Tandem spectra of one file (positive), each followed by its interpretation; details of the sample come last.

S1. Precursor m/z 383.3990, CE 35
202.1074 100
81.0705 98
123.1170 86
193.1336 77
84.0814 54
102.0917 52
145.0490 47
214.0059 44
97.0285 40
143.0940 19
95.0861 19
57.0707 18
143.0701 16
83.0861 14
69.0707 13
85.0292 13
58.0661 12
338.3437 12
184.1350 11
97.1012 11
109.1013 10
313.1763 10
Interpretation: Neutral losses: C2H7N to 338.3437. Fragments with one fitting formula: 123.1170 C9H15+, 109.1013 C8H13+, 102.0917 C5H12NO+, 97.1012 C7H13+, 97.0285 C5H5O2+, 95.0861 C7H11+, 84.0814 C5H10N+, 83.0861 C6H11+, 81.0705 C6H9+. Formula: undetermined. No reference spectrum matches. RT = 163 s

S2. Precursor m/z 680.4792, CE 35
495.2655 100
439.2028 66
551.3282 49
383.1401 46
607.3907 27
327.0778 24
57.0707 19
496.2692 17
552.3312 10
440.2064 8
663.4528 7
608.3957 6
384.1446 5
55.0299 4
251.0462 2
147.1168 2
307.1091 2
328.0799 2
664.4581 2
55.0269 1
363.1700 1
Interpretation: Composition C42H67NO4P+; not identified further. RT = 179 s

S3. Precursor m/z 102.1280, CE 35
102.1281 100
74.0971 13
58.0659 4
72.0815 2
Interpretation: Likely Triethylamine, CCN(CC)CC (C6H15N, [M+H]+). Confidence 0.77. RT = 187 s.
Peak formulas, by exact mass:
  102.1281: C6H16N+ precursor
  74.0971: C4H12N+ loss of C2H4
  72.0815: C4H10N+ loss of C2H6
  58.0659: C3H8N+ loss of C3H8
Chance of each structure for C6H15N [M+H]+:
  Triethylamine, CCN(CC)CC: 0.77
  not listed: 0.23

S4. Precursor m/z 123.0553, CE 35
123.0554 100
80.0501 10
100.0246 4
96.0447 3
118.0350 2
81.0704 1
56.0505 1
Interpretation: Likely Nicotinamide, NC(=O)c1cccnc1 (C6H6N2O, [M+H]+). Confidence 0.90. RT = 182 s.
Peak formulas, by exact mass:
  123.0554: C6H7N2O+ precursor
  96.0447: C5H6NO+ loss of HCN
  80.0501: C5H6N+ loss of HNCO
  56.0505: C3H6N+ loss of C3HNO
Chance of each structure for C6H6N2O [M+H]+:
  Nicotinamide, NC(=O)c1cccnc1: 0.90
  Isonicotinamide, NC(=O)c1ccncc1: 0.04
  not listed: 0.06

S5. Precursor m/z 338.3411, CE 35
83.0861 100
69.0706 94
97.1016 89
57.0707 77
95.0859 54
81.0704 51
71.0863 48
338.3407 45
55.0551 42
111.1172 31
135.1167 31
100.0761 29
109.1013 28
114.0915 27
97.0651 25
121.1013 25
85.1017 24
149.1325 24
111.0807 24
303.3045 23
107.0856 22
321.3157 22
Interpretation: Likely formula C22H43NO ([M+H]+, ion C22H44NO+). Likely class: Fatty Acyls. Confidence 0.94. RT = 181 s.
Peak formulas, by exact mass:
  338.3407: C22H44NO+ precursor
  321.3157: C22H41O+ loss of NH3
  149.1325: C11H17+
  135.1167: C10H15+
  121.1013: C9H13+
  114.0915: C6H12NO+
  111.1172: C8H15+
  111.0807: C7H11O+
  109.1013: C8H13+
  107.0856: C8H11+
  100.0761: C5H10NO+
  97.1016: C7H13+
  97.0651: C6H9O+
  95.0859: C7H11+
  85.1017: C6H13+
  83.0861: C6H11+
  81.0704: C6H9+
  71.0863: C5H11+
  69.0706: C5H9+
  57.0707: C4H9+
  55.0551: C4H7+

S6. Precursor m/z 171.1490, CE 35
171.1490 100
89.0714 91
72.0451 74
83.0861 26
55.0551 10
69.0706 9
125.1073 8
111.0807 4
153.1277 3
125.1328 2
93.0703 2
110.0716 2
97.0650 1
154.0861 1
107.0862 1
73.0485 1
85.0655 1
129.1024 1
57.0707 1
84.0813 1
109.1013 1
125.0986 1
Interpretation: Likely formula C9H18N2O ([M+H]+, ion C9H19N2O+). Confidence 0.89. RT = 189 s.
Peak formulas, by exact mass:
  171.1490: C9H19N2O+ precursor
  125.1073: C7H13N2+ loss of C2H6O
  111.0807: C7H11O+ loss of C2H8N2
  89.0714: C3H9N2O+ loss of C6H10
  83.0861: C6H11+ loss of C3H8N2O
  72.0451: C3H6NO+ loss of C6H13N
  69.0706: C5H9+
  55.0551: C4H7+
Chance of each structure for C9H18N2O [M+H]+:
  3-Cyclohexyl-1,1-dimethylurea, CN(C)C(=O)NC1CCCCC1: 0.27
  not listed: 0.73

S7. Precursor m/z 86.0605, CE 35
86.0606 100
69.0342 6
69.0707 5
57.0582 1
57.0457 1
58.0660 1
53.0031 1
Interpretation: Neutral losses: NH3 to 69.0342, CO to 58.0660. Formula: undetermined. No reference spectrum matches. RT = 177 s

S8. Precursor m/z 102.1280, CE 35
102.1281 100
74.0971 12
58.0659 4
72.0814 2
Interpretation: Likely Triethylamine, CCN(CC)CC (C6H15N, [M+H]+). Likely class: Organonitrogen compounds. Confidence 0.77. RT = 178 s.
Peak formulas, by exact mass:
  102.1281: C6H16N+ precursor
  74.0971: C4H12N+ loss of C2H4
  72.0814: C4H10N+ loss of C2H6
  58.0659: C3H8N+ loss of C3H8
Chance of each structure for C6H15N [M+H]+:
  Triethylamine, CCN(CC)CC: 0.77
  not listed: 0.23

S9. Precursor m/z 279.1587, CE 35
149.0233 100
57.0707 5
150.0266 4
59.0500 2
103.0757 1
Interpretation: [M+H]+ of C16H22O4; a weak lead is Dibutyl phthalate, CCCCOC(=O)c1ccccc1C(=O)OCCCC or something close to it. Confidence 0.55. RT = 188 s.
Peak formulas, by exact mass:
  149.0233: C8H5O3+
  57.0707: C4H9+
Chance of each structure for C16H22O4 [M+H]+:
  Dibutyl phthalate, CCCCOC(=O)c1ccccc1C(=O)OCCCC: 0.55
  Diisobutyl phthalate, CC(C)COC(=O)c1ccccc1C(=O)OCC(C)C: 0.11
  not listed: 0.34

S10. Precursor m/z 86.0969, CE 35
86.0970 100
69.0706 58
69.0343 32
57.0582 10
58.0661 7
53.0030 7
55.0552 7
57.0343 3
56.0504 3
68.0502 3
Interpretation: Neutral losses: NH3 to 69.0706, C2H4 to 58.0661, CH5N to 55.0552. Formula: undetermined. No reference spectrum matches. RT = 166 s

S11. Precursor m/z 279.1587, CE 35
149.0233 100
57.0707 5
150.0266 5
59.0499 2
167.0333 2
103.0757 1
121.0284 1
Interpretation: [M+H]+ of C16H22O4; a weak lead is Dibutyl phthalate, CCCCOC(=O)c1ccccc1C(=O)OCCCC or something close to it. Likely class: Benzene and substituted derivatives. Confidence 0.55. RT = 179 s.
Peak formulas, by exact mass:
  149.0233: C8H5O3+
  57.0707: C4H9+
Chance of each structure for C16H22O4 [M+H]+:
  Dibutyl phthalate, CCCCOC(=O)c1ccccc1C(=O)OCCCC: 0.55
  Diisobutyl phthalate, CC(C)COC(=O)c1ccccc1C(=O)OCC(C)C: 0.11
  not listed: 0.34

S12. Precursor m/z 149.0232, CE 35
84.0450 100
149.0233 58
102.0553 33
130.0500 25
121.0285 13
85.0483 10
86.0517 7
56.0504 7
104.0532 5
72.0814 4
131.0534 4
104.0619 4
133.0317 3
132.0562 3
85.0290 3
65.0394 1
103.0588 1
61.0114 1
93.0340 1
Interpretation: Tentative composition C8H5O3+. Possibly formed in the source. Much of the strong signal is not assigned to this ion. RT = 171 s

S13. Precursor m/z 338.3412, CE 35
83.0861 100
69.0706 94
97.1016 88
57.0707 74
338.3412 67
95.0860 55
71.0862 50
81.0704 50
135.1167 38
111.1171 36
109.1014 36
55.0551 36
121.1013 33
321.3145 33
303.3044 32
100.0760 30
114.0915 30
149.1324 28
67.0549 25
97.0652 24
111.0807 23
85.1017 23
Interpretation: Likely formula C22H43NO ([M+H]+, ion C22H44NO+). Confidence 0.95. RT = 171 s.
Peak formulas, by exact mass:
  338.3412: C22H44NO+ precursor
  149.1324: C11H17+
  135.1167: C10H15+
  121.1013: C9H13+
  114.0915: C6H12NO+
  111.1171: C8H15+
  111.0807: C7H11O+
  109.1014: C8H13+
  100.0760: C5H10NO+
  97.1016: C7H13+
  97.0652: C6H9O+
  95.0860: C7H11+
  85.1017: C6H13+
  83.0861: C6H11+
  81.0704: C6H9+
  71.0862: C5H11+
  69.0706: C5H9+
  67.0549: C5H7+
  57.0707: C4H9+
  55.0551: C4H7+

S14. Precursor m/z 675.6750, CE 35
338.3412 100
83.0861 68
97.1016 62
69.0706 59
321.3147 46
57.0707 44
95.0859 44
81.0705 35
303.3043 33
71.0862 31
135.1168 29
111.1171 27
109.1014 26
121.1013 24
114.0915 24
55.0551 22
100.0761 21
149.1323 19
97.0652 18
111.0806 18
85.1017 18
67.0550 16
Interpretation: Composition C44H87N2O2+; not identified further. Likely class: Fatty Acyls. Confidence 0.99. RT = 165 s.
Peak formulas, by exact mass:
  149.1323: C11H17+
  135.1168: C10H15+
  121.1013: C9H13+
  114.0915: C6H12NO+
  111.1171: C8H15+
  111.0806: C7H11O+
  109.1014: C8H13+
  100.0761: C5H10NO+
  97.1016: C7H13+
  97.0652: C6H9O+
  95.0859: C7H11+
  85.1017: C6H13+
  83.0861: C6H11+
  81.0705: C6H9+
  71.0862: C5H11+
  69.0706: C5H9+
  67.0550: C5H7+
  57.0707: C4H9+
  55.0551: C4H7+

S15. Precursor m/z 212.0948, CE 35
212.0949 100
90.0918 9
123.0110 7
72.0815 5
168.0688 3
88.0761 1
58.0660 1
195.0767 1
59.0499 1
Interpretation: Composition C7H18NO4S+; not identified further. Confidence 1.00. RT = 190 s.
Peak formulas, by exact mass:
  212.0949: C7H18NO4S+ precursor
  168.0688: C5H14NO3S+ loss of C2H4O
  123.0110: C3H7O3S+ loss of C4H11NO
  90.0918: C4H12NO+
  88.0761: C4H10NO+
  72.0815: C4H10N+
  59.0499: C3H7O+
  58.0660: C3H8N+
Chance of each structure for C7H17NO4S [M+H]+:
  C[N+](C)(CCO)CCCS(=O)(=O)[O-]: 0.30
  not listed: 0.70

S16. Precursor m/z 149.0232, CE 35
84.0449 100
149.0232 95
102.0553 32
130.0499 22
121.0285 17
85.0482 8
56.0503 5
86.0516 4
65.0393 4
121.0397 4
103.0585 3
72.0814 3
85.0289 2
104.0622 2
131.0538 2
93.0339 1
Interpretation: Tentative composition C8H5O3+. Possibly formed in the source. Much of the strong signal is not assigned to this ion. RT = 181 s

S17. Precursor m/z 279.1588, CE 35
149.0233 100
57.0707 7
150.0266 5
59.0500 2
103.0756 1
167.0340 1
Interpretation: [M+H]+ of C16H22O4; a weak lead is Dibutyl phthalate, CCCCOC(=O)c1ccccc1C(=O)OCCCC or something close to it. Likely class: Benzene and substituted derivatives. Confidence 0.55. RT = 169 s.
Peak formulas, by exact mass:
  149.0233: C8H5O3+
  57.0707: C4H9+
Chance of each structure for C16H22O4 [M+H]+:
  Dibutyl phthalate, CCCCOC(=O)c1ccccc1C(=O)OCCCC: 0.55
  Diisobutyl phthalate, CC(C)COC(=O)c1ccccc1C(=O)OCC(C)C: 0.11
  not listed: 0.34

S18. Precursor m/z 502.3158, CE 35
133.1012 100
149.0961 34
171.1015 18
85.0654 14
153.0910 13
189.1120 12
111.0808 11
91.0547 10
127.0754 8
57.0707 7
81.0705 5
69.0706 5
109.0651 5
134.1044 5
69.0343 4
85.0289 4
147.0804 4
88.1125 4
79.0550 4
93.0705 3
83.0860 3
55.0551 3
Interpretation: Likely CCCc1ccc(C2OC(C(O)CO)C3OC(c4ccc(CCC)cc4)OC(CCC)C3O2)cc1 (C29H40O6, [M+NH4]+). Likely class: Benzene and substituted derivatives. Confidence 0.81. RT = 161 s.
Peak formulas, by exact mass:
  189.1120: C9H17O4+
  171.1015: C9H15O3+
  153.0910: C9H13O2+
  149.0961: C10H13O+
  147.0804: C10H11O+
  133.1012: C10H13+
  127.0754: C7H11O2+
  111.0808: C7H11O+
  109.0651: C7H9O+
  91.0547: C7H7+ benzyl/tropylium
  85.0654: C5H9O+
  85.0289: C4H5O2+
  81.0705: C6H9+
  69.0706: C5H9+
  69.0343: C4H5O+
  57.0707: C4H9+
Chance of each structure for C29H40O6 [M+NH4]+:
  CCCc1ccc(C2OC(C(O)CO)C3OC(c4ccc(CCC)cc4)OC(CCC)C3O2)cc1: 0.81
  not listed: 0.19

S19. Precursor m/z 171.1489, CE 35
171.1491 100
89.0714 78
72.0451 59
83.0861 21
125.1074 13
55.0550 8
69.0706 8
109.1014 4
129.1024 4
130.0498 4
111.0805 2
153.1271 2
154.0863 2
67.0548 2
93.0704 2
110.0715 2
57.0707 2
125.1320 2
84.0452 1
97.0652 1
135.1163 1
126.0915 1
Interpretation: [M+H]+ of C9H18N2O; a weak lead is 3-Cyclohexyl-1,1-dimethylurea, CN(C)C(=O)NC1CCCCC1 or something close to it. Confidence 0.56. RT = 170 s.
Peak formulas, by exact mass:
  171.1491: C9H19N2O+ precursor
  129.1024: C6H13N2O+ loss of C3H6
  125.1074: C7H13N2+ loss of C2H6O
  109.1014: C8H13+ loss of CH6N2O
  89.0714: C3H9N2O+ loss of C6H10
  83.0861: C6H11+ loss of C3H8N2O
  72.0451: C3H6NO+ loss of C6H13N
  69.0706: C5H9+
  55.0550: C4H7+
Chance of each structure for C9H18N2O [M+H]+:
  3-Cyclohexyl-1,1-dimethylurea, CN(C)C(=O)NC1CCCCC1: 0.32
  not listed: 0.68

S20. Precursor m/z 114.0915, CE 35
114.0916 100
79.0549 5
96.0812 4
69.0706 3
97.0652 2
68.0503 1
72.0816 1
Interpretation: Likely Caprolactam, OC1=NCCCCC1 (C6H11NO, [M+H]+). Confidence 0.72. RT = 188 s.
Peak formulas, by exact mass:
  114.0916: C6H12NO+ precursor
  97.0652: C6H9O+ loss of NH3
  96.0812: C6H10N+ loss of H2O
  79.0549: C6H7+ loss of H2O + NH3
  72.0816: C4H10N+ loss of C2H2O
  69.0706: C5H9+ loss of CH3NO
  68.0503: C4H6N+ loss of C2H6O
Chance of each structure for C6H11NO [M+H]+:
  Caprolactam, OC1=NCCCCC1: 0.72
  not listed: 0.28

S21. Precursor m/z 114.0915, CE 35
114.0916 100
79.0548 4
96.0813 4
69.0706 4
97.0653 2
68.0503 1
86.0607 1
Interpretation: Likely Caprolactam, OC1=NCCCCC1 (C6H11NO, [M+H]+). Confidence 0.71. RT = 169 s.
Peak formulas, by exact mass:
  114.0916: C6H12NO+ precursor
  97.0653: C6H9O+ loss of NH3
  96.0813: C6H10N+ loss of H2O
  86.0607: C4H8NO+ loss of C2H4
  79.0548: C6H7+ loss of H2O + NH3
  69.0706: C5H9+ loss of CH3NO
  68.0503: C4H6N+ loss of C2H6O
Chance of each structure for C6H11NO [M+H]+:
  Caprolactam, OC1=NCCCCC1: 0.71
  not listed: 0.29

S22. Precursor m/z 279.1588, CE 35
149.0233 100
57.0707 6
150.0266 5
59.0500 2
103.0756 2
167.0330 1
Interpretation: [M+H]+ of C16H22O4; a weak lead is Dibutyl phthalate, CCCCOC(=O)c1ccccc1C(=O)OCCCC or something close to it. Likely class: Benzene and substituted derivatives. Confidence 0.55. RT = 160 s.
Peak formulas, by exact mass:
  149.0233: C8H5O3+
  57.0707: C4H9+
Chance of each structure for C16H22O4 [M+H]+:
  Dibutyl phthalate, CCCCOC(=O)c1ccccc1C(=O)OCCCC: 0.55
  Diisobutyl phthalate, CC(C)COC(=O)c1ccccc1C(=O)OCC(C)C: 0.11
  not listed: 0.34

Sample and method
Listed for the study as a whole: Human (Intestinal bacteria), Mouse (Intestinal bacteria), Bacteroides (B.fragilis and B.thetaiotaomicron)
MS platform: Thermo Q-Exactive HF
Run details: method: HILIC-HRMS; time: 24 h; material: microbial cells; treatment: 13C-labelled inulin tracer; sample source: Human feces
Data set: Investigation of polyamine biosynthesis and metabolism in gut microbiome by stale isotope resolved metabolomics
